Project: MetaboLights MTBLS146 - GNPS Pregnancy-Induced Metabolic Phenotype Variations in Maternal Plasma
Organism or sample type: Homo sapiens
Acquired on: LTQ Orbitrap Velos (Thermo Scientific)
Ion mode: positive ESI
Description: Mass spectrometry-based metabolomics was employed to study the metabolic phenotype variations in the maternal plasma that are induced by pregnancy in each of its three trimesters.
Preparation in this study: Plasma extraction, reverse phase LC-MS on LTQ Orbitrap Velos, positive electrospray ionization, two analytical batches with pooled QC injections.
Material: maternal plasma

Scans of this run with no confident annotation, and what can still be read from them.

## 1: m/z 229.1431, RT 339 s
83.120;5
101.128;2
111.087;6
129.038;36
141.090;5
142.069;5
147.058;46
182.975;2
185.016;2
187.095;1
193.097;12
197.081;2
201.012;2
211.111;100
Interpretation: Best ion formula, uncertain: C12H21O4+. This scan alone may not settle the call. Some main peaks are unassigned, so the spectrum may be mixed.

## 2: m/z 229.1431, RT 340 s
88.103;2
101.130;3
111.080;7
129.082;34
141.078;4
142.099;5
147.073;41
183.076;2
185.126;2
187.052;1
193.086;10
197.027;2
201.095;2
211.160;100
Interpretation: Best ion formula, uncertain: C12H21O4+. This scan alone may not settle the call. Some main peaks are unassigned, so the spectrum may be mixed.

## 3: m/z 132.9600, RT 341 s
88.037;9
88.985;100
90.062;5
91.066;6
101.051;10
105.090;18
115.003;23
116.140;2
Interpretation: Likely inorganic or metal-containing ion. This scan alone may not settle the call. Estimated probability 0.78.

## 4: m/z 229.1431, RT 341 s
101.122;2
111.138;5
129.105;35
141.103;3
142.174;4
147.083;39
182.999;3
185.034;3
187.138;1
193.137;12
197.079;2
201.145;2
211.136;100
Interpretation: Best ion formula, uncertain: C12H21O4+.

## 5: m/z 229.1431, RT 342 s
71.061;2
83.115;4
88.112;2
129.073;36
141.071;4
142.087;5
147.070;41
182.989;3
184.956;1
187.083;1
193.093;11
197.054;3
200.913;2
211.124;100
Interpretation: The ion is C12H21O4+. This scan alone may not settle the call. Some main peaks are unassigned, so the spectrum may be mixed.

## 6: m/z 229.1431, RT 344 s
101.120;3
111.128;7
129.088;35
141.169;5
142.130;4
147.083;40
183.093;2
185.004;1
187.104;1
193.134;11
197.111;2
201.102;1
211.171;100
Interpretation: Best ion formula, uncertain: C12H21O4+. This scan alone may not settle the call. Some main peaks are unassigned, so the spectrum may be mixed.

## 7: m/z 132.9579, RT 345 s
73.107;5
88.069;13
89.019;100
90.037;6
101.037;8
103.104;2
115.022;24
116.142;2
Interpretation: Likely inorganic or metal-containing ion. This scan alone may not settle the call. Estimated probability 0.64.

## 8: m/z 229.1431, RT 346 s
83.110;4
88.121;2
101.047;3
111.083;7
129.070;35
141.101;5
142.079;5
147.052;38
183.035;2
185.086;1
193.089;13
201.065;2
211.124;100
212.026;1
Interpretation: Best ion formula, uncertain: C12H21O4+. This scan alone may not settle the call. Some main peaks are unassigned, so the spectrum may be mixed.

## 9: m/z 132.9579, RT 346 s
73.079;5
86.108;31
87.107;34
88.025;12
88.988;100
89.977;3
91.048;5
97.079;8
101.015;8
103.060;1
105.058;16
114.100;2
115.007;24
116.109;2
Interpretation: Likely inorganic or metal-containing ion. This scan alone may not settle the call. Estimated probability 0.74.

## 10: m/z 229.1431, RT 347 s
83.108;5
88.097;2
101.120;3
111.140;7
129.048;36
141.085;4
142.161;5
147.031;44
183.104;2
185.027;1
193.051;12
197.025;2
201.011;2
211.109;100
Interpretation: Best ion formula, uncertain: C12H21O4+. This scan alone may not settle the call. Some main peaks are unassigned, so the spectrum may be mixed.

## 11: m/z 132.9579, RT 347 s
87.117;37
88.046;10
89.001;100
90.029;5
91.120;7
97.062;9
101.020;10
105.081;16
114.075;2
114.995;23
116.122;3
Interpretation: Likely inorganic or metal-containing ion. This scan alone may not settle the call. Estimated probability 0.71.

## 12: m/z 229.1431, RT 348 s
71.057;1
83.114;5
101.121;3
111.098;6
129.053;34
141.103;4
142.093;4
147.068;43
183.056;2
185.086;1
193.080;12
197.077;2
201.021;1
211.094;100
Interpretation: The ion is C12H21O4+. This scan alone may not settle the call. Some main peaks are unassigned, so the spectrum may be mixed.

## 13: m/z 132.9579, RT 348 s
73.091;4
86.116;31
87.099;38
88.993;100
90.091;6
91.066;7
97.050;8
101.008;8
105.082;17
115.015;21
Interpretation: Likely inorganic or metal-containing ion. This scan alone may not settle the call. Estimated probability 0.63.

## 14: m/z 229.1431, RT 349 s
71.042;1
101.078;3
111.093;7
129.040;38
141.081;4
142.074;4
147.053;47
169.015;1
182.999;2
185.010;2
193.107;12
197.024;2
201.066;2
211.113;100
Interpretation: The ion is C12H21O4+. This scan alone may not settle the call. Some main peaks are unassigned, so the spectrum may be mixed.

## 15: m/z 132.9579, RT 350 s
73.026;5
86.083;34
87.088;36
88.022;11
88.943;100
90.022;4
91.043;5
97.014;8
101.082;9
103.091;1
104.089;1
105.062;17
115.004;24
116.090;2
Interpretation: Likely inorganic or metal-containing ion. This scan alone may not settle the call. Estimated probability 0.69.

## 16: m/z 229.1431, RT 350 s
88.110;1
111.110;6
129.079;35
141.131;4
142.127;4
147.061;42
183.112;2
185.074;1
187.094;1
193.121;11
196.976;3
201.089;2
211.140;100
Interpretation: Best ion formula, uncertain: C12H21O4+. This scan alone may not settle the call. Some main peaks are unassigned, so the spectrum may be mixed.

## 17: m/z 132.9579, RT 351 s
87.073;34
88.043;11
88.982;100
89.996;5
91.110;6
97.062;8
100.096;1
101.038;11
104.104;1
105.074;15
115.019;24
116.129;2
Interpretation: Likely inorganic or metal-containing ion. This scan alone may not settle the call. Estimated probability 0.72.

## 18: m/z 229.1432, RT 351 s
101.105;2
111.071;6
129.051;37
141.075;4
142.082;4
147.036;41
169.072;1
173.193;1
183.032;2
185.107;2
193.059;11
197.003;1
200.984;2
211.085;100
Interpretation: The ion is C12H21O4+. This scan alone may not settle the call. Some main peaks are unassigned, so the spectrum may be mixed.

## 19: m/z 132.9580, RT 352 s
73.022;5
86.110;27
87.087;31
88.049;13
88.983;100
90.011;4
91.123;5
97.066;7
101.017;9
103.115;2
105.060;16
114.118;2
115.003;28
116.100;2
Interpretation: Likely inorganic or metal-containing ion. This scan alone may not settle the call. Estimated probability 0.64.

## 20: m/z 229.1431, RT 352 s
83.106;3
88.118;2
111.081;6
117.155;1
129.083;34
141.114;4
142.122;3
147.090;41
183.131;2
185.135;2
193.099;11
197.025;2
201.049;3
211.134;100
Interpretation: Best ion formula, uncertain: C12H21O4+. This scan alone may not settle the call. Estimated probability 0.73.
Assigned peaks: 211.134 C12H19O3+ (H2O lost); 111.081 C7H11O+

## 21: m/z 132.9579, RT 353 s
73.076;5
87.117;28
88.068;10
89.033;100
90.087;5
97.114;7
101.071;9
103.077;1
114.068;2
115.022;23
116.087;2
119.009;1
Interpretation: Likely inorganic or metal-containing ion. This scan alone may not settle the call. Estimated probability 0.68.

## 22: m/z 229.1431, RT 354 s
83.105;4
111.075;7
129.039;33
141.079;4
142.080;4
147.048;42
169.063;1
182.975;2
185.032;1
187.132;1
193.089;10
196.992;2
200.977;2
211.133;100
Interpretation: Best ion formula, uncertain: C12H21O4+. This scan alone may not settle the call. Estimated probability 0.67.
Assigned peaks: 211.133 C12H19O3+ (H2O lost)

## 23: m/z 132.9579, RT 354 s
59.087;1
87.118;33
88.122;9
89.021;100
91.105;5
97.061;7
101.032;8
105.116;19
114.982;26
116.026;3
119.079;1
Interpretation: Likely inorganic or metal-containing ion. This scan alone may not settle the call. Estimated probability 0.74.

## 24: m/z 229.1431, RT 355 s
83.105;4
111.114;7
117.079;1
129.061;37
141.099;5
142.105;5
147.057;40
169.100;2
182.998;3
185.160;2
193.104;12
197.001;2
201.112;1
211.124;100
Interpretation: The ion is C12H21O4+. This scan alone may not settle the call. Some main peaks are unassigned, so the spectrum may be mixed.

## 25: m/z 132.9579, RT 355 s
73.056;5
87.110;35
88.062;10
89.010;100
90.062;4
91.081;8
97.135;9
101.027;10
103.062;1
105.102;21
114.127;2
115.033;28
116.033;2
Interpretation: Likely inorganic or metal-containing ion. This scan alone may not settle the call. Estimated probability 0.72.

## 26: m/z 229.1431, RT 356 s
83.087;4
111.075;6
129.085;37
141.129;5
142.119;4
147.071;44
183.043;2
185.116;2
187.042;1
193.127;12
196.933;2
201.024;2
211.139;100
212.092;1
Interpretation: The ion is C12H21O4+. This scan alone may not settle the call. Some main peaks are unassigned, so the spectrum may be mixed.

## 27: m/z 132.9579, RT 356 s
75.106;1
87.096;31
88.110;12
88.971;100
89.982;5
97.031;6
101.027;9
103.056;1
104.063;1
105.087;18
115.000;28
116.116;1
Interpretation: Likely inorganic or metal-containing ion. This scan alone may not settle the call. Estimated probability 0.68.

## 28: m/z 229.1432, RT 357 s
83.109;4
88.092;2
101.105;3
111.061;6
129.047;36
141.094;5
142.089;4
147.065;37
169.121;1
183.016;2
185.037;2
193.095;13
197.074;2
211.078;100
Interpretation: The ion is C12H21O4+. This scan alone may not settle the call. Some main peaks are unassigned, so the spectrum may be mixed.

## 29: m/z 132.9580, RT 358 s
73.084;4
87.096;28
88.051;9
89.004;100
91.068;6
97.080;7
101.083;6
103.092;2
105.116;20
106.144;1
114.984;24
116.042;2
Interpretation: Likely inorganic or metal-containing ion. This scan alone may not settle the call. Estimated probability 0.68.
